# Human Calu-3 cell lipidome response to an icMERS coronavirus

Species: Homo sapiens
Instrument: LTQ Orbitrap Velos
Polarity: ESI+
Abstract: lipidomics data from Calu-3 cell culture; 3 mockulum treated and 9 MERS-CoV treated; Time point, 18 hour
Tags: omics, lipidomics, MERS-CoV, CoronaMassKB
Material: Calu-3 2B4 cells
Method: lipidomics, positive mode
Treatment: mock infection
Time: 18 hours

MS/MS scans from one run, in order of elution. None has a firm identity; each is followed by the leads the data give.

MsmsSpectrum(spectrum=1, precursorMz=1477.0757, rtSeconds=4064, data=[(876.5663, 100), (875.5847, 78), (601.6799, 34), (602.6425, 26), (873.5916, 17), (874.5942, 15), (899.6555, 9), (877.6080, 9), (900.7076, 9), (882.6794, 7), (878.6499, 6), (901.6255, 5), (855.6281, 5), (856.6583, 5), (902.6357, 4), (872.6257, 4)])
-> Ion formula probably C81H154NO17P2+. The selected precursor is its M+2 isotope peak.

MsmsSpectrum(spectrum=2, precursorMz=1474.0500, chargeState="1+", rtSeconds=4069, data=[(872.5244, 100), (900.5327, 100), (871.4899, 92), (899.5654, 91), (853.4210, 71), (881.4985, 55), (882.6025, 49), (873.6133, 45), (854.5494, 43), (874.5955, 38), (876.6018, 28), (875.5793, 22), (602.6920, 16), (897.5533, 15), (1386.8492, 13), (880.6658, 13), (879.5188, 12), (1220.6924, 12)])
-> Ion formula probably C81H152NO17P2+. The selected precursor is its M+1 isotope peak.

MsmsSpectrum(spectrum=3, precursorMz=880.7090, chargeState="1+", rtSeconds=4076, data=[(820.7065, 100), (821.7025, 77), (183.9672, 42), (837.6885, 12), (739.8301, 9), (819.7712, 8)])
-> A weak lead: PC O-42:1, C50H100NO7P, [M+Na]+. This ion alone may not settle the call. Estimated probability 0.68.

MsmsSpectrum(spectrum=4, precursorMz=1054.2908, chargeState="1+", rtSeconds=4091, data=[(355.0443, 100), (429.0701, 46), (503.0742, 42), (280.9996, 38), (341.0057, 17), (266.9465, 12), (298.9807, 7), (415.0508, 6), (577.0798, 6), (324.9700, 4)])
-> Likely siloxane background ion. This scan alone may not settle the call. Estimated probability 0.93.

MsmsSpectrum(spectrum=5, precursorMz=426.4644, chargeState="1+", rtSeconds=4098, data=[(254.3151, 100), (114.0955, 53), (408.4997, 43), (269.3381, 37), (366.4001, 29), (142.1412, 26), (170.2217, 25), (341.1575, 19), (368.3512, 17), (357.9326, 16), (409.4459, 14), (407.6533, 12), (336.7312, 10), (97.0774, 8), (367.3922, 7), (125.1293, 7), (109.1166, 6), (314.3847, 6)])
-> Composition C28H60NO+; not identified further. This scan alone may not settle the call. Much of the strong signal is not assigned to this ion.

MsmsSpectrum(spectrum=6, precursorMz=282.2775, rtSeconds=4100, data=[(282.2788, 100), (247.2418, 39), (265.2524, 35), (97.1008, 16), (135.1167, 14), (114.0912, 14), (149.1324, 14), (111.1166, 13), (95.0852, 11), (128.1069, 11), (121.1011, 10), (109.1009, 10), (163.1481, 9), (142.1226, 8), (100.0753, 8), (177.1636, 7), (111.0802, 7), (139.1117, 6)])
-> A weak lead: FA 18:1 amide, C18H35NO, [M+H]+. Estimated probability 0.61.
Peak formulas, by exact mass: 95.0852: C7H11+; 97.1008: C7H13+; 100.0753: C5H10NO+; 109.1009: C8H13+; 111.0802: C7H11O+; 111.1166: C8H15+; 114.0912: C6H12NO+; 121.1011: C9H13+; 128.1069: C7H14NO+; 135.1167: C10H15+; 139.1117: C9H15O+; 142.1226: C8H16NO+; 149.1324: C11H17+; 247.2418: C18H31+; 265.2524: C18H33O+; 282.2788: C18H36NO+ precursor

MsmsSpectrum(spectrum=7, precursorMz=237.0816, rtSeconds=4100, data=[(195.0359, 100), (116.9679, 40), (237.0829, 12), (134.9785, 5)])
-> Reads as calcium adduct ion (CaC8H21O3S+). Estimated probability 0.93.

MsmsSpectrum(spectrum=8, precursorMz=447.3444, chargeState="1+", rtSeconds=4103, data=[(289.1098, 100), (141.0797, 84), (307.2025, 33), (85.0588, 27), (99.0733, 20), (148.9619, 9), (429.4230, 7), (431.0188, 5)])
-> Ion formula probably C28H47O4+. This scan alone may not settle the call. Much of the strong signal is not assigned to this ion.

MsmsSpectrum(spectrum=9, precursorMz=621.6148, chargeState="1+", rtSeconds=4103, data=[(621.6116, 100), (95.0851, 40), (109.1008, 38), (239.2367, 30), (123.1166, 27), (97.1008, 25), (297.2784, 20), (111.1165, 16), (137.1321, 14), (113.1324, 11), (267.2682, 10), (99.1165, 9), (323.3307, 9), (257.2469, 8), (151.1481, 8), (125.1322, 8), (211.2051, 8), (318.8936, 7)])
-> Ranked ion formulas (unconfirmed): C41H81O3+, score 0.82. The first would be C41H80O3 as [M+H]+. Under C41H81O3+: main product ions: 323.3307 C22H43O+, 297.2784 C19H37O2+, 267.2682 C18H35O+, 257.2469 C16H33O2+, 239.2367 C16H31O+, 211.2051 C14H27O+, 151.1481 C11H19+, 137.1321 C10H17+, 125.1322 C9H17+, 123.1166 C9H15+, 113.1324 C8H17+, 111.1165 C8H15+, 109.1008 C8H13+, 99.1165 C7H15+, 97.1008 C7H13+, 95.0851 C7H11+. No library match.

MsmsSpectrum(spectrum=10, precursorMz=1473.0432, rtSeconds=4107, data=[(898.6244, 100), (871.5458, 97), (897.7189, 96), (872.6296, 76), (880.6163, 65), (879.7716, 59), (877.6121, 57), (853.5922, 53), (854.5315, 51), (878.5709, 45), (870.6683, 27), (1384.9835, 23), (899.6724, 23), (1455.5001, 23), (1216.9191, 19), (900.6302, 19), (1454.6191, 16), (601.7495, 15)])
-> Ion formula probably C81H152NO17P2+. Much of the strong signal is not assigned to this ion.

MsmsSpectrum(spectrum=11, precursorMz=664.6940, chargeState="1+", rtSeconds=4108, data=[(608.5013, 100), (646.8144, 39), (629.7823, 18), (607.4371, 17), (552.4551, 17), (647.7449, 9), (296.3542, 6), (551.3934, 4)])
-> Composition C44H90NO2+; not identified further. This scan alone may not settle the call. Much of the strong signal is not assigned to this ion.

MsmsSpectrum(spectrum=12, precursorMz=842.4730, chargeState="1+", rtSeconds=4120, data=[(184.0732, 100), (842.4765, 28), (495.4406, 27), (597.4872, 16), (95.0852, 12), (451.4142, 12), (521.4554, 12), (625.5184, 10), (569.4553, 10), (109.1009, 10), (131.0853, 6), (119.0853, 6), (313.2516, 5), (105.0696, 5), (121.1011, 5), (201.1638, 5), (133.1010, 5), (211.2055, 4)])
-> Low-mass fragments fit 131.0853 C10H11+, 119.0853 C9H11+, 109.1009 C8H13+, 95.0852 C7H11+. No formula scored well. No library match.

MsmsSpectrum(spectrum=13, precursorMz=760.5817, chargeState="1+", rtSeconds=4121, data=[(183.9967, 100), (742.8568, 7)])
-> Composition C42H83NO8P+; not identified further. This scan alone may not settle the call. Much of the strong signal is not assigned to this ion.

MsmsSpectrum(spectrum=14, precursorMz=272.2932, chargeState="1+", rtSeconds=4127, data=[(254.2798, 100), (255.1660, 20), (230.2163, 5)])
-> Ion formula probably C17H38NO+.

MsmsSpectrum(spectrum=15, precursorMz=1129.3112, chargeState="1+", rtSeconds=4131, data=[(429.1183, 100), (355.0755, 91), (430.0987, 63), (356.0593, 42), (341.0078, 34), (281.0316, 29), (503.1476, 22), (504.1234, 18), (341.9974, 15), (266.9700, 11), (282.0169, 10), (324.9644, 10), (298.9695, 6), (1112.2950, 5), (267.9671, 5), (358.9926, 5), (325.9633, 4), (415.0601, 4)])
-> Likely siloxane background ion. This scan alone may not settle the call. Estimated probability 0.93.

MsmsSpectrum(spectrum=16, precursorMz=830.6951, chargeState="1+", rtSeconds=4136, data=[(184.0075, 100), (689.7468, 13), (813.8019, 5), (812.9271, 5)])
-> Ion formula probably C48H97NO7P+. This scan alone may not settle the call.

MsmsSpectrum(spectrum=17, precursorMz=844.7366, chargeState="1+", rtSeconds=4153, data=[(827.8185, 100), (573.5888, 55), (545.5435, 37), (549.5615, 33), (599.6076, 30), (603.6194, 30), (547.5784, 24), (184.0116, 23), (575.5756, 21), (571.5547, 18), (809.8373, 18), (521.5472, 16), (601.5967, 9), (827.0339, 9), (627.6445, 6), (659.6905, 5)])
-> Ion formula probably C53H98NO6+. This scan alone may not settle the call.

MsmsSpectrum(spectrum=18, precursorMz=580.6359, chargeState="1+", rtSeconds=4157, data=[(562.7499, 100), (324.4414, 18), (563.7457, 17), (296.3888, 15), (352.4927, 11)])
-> Likely inorganic or metal-containing ion. Estimated probability 0.80.

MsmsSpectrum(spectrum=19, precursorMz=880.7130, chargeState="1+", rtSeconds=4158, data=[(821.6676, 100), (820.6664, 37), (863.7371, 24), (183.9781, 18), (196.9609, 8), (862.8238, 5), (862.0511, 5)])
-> A weak lead: PC O-44:4, C52H98NO7P, [M+H]+. This scan alone may not settle the call. Estimated probability 0.68.
Peak formulas, by exact mass: 820.6664: C50H93O6P+•; 821.6676: C49H92NO6P+•

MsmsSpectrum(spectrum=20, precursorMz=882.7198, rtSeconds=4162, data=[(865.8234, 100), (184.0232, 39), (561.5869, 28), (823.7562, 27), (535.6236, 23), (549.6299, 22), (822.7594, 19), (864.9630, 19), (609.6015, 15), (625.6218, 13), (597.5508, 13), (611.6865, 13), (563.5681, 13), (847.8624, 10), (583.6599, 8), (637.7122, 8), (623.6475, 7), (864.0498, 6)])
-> Ion formula probably C52H99NO7P+. The selected precursor is its M+2 isotope peak.

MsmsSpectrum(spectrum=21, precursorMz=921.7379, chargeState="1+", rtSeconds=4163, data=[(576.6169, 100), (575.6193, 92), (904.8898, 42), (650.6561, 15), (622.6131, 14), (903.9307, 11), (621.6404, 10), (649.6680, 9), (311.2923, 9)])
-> Ion formula probably C54H102N2O7P+. This ion alone may not settle the call.

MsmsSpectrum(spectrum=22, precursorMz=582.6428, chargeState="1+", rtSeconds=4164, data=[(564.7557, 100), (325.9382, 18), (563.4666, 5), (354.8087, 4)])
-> Likely inorganic or metal-containing ion. Estimated probability 0.65.

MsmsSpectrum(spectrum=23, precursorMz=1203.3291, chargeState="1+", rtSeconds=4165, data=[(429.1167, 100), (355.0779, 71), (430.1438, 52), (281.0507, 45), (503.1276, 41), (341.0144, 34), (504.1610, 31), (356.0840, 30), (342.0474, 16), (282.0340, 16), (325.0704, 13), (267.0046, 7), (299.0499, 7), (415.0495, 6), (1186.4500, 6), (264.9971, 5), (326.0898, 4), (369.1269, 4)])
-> Likely siloxane background ion. This scan alone may not settle the call. Estimated probability 0.93.

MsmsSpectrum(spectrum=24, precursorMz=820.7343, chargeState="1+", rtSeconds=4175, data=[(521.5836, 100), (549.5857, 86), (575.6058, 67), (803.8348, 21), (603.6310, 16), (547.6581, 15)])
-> Ion formula probably C51H98NO6+. This scan alone may not settle the call.

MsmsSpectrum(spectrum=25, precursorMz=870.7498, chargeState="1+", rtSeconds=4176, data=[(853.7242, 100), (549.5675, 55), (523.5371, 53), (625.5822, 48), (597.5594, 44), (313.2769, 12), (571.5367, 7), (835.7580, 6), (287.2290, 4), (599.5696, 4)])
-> Ion formula probably C55H100NO6+.
